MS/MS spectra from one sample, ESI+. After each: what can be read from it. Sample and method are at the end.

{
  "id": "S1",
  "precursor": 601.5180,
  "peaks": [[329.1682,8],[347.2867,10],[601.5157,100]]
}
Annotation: Best ion formula, uncertain: C37H70NaO4+. Another ion of the same compound would help confirm this. Retention time: 9.4 min.

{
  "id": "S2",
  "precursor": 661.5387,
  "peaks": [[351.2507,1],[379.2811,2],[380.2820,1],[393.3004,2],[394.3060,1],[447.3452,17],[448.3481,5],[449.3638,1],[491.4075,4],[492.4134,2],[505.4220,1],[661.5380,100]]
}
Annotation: Best ion formula, uncertain: C39H74NaO6+. Retention time: 9.5 min.
Peak formulas, by exact mass: 351.2507 C19H36NaO4+; 379.2811 C21H40NaO4+; 393.3004 C24H41O4+; 447.3452 C26H48NaO4+; 491.4075 C29H56NaO4+ (loss of C10H18O2); 505.4220 C30H58NaO4+ (loss of C9H16O2); 661.5380 C39H74NaO6+ precursor

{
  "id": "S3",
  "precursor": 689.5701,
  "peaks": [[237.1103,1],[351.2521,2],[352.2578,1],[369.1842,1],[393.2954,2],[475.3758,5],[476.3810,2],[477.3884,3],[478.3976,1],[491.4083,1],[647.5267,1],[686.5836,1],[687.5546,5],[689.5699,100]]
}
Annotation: Best ion formula, uncertain: C41H78NaO6+. Retention time: 9.5 min.

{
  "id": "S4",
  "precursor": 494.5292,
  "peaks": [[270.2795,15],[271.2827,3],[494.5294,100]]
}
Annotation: Ion C33H68NO+, likely [M+H]+ of C33H67NO; structure open. Confidence 0.95. Retention time: 9.6 min.
Possible structures for C33H67NO [M+H]+ (probability): CCCCCCCCCCCCCCCCNC(=O)CCCCCCCCCCCCCCCC (in silico) 18%; something else 82%
Peak formulas, by exact mass: 270.2795 C17H36NO+; 494.5294 C33H68NO+ precursor

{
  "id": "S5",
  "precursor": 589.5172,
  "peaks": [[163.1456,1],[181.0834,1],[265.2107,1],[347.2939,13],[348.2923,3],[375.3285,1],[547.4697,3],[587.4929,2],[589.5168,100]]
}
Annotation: Ion formula C36H70NaO4+; adduct and structure open. Another ion of the same compound would help confirm this. Retention time: 9.7 min.

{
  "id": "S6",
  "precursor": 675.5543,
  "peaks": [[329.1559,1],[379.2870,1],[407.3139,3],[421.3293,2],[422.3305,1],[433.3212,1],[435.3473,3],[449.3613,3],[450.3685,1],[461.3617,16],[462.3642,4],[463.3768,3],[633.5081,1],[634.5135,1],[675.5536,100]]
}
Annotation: Ion formula C40H76NaO6+; adduct and structure open. This scan alone may not settle the call. Retention time: 9.8 min.

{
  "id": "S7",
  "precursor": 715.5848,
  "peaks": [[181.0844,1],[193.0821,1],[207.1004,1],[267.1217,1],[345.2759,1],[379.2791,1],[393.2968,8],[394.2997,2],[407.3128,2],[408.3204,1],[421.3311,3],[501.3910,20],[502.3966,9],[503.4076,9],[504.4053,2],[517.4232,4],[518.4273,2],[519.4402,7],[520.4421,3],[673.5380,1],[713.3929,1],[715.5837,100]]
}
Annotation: Best ion formula, uncertain: C43H80NaO6+. Retention time: 9.8 min.
Peak formulas, by exact mass: 267.1217 C14H19O5+; 345.2759 C21H38NaO2+; 393.2968 C22H42NaO4+; 407.3128 C23H44NaO4+; 421.3311 C26H45O4+; 501.3910 C30H54NaO4+; 503.4076 C30H56NaO4+; 517.4232 C31H58NaO4+ (loss of C12H22O2); 519.4402 C33H59O4+ (loss of C10H21NaO2); 673.5380 C40H74NaO6+ (loss of C3H6); 715.5837 C43H80NaO6+ precursor

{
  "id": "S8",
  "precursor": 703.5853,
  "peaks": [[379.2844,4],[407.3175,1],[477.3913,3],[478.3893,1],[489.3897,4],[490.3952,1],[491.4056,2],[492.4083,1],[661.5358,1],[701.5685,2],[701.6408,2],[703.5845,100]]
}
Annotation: Best ion formula, uncertain: C42H80NaO6+. Confidence 0.76. Retention time: 9.9 min.
Peak formulas, by exact mass: 379.2844 C23H39O4+; 477.3913 C28H54NaO4+; 489.3897 C29H54NaO4+; 491.4056 C29H56NaO4+; 661.5358 C39H74NaO6+ (loss of C3H6); 703.5845 C42H80NaO6+ precursor

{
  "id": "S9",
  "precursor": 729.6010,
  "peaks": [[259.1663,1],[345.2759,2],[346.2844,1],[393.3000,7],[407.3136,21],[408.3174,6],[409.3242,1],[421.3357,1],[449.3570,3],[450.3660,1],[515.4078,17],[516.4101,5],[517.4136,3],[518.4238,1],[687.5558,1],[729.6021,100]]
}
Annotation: Ion C44H82NaO6+, likely [M+Na]+ of C44H82O6; structure open. This scan alone may not settle the call. Confidence 0.79. Retention time: 10.2 min.
Peak formulas, by exact mass: 259.1663 C15H24NaO2+; 345.2759 C21H38NaO2+; 393.3000 C24H41O4+; 407.3136 C23H44NaO4+; 515.4078 C31H56NaO4+; 729.6021 C44H82NaO6+ precursor

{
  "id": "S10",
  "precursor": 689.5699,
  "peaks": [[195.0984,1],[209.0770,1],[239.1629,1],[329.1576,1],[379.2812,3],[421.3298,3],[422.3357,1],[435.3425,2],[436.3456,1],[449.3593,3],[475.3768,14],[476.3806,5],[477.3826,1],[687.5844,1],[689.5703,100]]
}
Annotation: Ion C41H78NaO6+, likely [M+Na]+ of C41H78O6; structure open. Likely class: Glycerolipids. This scan alone may not settle the call. Confidence 0.74. Retention time: 10.2 min.
Peak formulas, by exact mass: 195.0984 C9H16NaO3+; 379.2812 C21H40NaO4+; 449.3593 C26H50NaO4+; 475.3768 C28H52NaO4+; 689.5703 C41H78NaO6+ precursor

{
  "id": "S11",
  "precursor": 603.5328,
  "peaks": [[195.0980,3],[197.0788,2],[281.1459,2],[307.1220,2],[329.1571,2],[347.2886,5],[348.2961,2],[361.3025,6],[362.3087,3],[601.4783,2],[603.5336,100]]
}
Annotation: Ion formula C37H72NaO4+; adduct and structure open. Another ion of the same compound would help confirm this. Retention time: 10.3 min.

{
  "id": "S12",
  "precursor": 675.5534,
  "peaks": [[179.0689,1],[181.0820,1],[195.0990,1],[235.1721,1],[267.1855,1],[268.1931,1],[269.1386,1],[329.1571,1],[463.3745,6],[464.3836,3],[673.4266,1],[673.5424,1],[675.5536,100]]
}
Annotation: Best ion formula, uncertain: C40H76NaO6+. This scan alone may not settle the call. Confidence 0.80. Retention time: 10.3 min.
Peak formulas, by exact mass: 195.0990 C9H16NaO3+; 269.1386 C14H21O5+; 463.3745 C27H52NaO4+; 675.5536 C40H76NaO6+ precursor

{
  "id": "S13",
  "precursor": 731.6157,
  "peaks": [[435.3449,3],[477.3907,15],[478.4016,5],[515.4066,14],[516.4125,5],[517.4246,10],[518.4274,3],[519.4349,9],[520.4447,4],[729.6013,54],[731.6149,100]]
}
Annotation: Ion C44H84NaO6+, likely [M+Na]+ of C44H84O6; structure open. Retention time: 10.3 min.

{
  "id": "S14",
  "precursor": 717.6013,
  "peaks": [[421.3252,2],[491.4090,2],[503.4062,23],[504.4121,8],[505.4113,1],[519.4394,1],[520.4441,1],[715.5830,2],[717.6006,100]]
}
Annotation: Best ion formula, uncertain: C43H82NaO6+. Retention time: 10.6 min.
Peak formulas, by exact mass: 491.4090 C31H55O4+; 503.4062 C30H56NaO4+; 717.6006 C43H82NaO6+ precursor

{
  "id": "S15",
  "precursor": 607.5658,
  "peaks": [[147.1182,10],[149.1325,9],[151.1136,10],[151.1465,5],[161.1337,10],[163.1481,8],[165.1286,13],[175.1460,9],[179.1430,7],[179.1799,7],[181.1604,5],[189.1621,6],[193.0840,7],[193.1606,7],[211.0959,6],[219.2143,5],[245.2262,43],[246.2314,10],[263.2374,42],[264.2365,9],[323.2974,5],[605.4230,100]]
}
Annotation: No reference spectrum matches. Formula: undetermined. Fragments with one fitting formula: 163.1481 C12H19+, 149.1325 C11H17+. Retention time: 10.6 min.

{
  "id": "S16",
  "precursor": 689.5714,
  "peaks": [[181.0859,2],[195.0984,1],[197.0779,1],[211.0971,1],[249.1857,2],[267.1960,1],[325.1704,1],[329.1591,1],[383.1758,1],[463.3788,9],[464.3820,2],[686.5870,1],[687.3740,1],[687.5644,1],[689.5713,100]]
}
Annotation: Best ion formula, uncertain: C43H77O6+. Confidence 0.56. Retention time: 10.8 min.
Peak formulas, by exact mass: 181.0859 C10H13O3+; 211.0971 C11H15O4+; 249.1857 C16H25O2+; 267.1960 C16H27O3+; 463.3788 C29H51O4+

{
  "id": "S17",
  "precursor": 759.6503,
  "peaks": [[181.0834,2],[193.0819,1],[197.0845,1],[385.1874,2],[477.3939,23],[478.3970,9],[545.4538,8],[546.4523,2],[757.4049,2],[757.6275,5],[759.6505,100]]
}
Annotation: Best ion formula, uncertain: C46H88NaO6+. Retention time: 10.8 min.
Peak formulas, by exact mass: 181.0834 C8H14NaO3+; 477.3939 C30H53O4+; 545.4538 C33H62NaO4+; 759.6505 C46H88NaO6+ precursor

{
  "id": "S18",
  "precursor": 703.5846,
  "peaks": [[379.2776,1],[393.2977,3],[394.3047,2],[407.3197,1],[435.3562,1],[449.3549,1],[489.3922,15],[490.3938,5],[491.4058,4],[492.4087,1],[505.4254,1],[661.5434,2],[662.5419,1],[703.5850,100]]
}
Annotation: Best ion formula, uncertain: C42H80NaO6+. Retention time: 10.9 min.
Peak formulas, by exact mass: 393.2977 C22H42NaO4+; 489.3922 C29H54NaO4+; 491.4058 C29H56NaO4+; 505.4254 C32H57O4+ (loss of C10H23NaO2); 703.5850 C42H80NaO6+ precursor

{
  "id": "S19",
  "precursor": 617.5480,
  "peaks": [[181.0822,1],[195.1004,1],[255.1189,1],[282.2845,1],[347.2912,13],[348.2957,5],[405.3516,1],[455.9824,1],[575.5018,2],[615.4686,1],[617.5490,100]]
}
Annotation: Tentatively CCCCCCCCCCCCCCCCCCCC(OC(=O)CCCCCCCCCCCCCCCC)C(=O)O or a related isomer (C38H74O4, [M+Na]+). This scan alone may not settle the call. Confidence 0.61. Retention time: 11.0 min.
Possible structures for C38H74O4 [M+Na]+ (probability): CCCCCCCCCCCCCCCCCCCC(OC(=O)CCCCCCCCCCCCCCCC)C(=O)O 27%; 9-heptadecanoyloxyhenicosanoic acid, CCCCCCCCCCCCCCCCC(=O)OC(CCCCCCCCCCCC)CCCCCCCC(=O)O 20%; something else 53%
Peak formulas, by exact mass: 347.2912 C21H40NaO2+; 575.5018 C35H68NaO4+ (loss of C3H6); 617.5490 C38H74NaO4+ precursor

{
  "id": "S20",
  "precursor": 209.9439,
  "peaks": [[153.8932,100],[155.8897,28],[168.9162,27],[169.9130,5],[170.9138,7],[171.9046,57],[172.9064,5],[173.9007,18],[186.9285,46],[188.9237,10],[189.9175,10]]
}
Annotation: Reads as inorganic or metal-containing ion. Confidence 0.80. Retention time: 11.4 min.

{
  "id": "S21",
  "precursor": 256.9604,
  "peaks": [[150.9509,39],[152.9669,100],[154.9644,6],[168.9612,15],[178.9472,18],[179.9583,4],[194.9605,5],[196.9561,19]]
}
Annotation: Reads as inorganic or metal-containing ion. Confidence 0.80. Retention time: 11.4 min.

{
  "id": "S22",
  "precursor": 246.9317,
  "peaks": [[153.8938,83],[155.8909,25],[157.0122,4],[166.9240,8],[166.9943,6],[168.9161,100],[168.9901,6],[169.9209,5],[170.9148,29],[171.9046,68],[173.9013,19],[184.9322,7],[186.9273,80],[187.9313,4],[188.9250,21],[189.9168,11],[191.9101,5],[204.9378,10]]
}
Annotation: Reads as inorganic or metal-containing ion. Confidence 0.80. Retention time: 11.6 min.

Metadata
Mass spectrometer: maXis
Material: synthetic acyl ester mixture with fatty acid C13:0
Run type: standard
Method: LC-MS/MS, maXis Q-ToF, positive mode
Dataset: Synthetic mixtures of acyl esters
MassIVE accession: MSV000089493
